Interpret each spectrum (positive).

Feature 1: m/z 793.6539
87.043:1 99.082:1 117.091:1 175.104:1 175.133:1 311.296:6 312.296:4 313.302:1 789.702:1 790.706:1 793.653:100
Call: Tentative composition C46H90NaO8+. Another ion of the same compound would help confirm this. tR 8.7 min.

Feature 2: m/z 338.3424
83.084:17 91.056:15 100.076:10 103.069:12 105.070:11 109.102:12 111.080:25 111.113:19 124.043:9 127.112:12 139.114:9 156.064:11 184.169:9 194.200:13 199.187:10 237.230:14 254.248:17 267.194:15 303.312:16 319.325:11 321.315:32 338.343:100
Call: Likely formula C22H43NO ([M+H]+, ion C22H44NO+). tR 8.6 min.

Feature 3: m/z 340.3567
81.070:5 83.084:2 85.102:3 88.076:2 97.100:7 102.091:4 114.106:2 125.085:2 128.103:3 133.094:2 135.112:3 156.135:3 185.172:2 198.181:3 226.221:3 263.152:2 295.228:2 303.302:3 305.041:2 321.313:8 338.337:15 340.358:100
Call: Tentative composition C22H46NO+. tR 8.2 min.

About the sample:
MS platform: maXis
Run type: blank
Method: RP C18 LC-MS/MS positive, maXis qTOF
Title: AMG 500 antibiotics 09222016
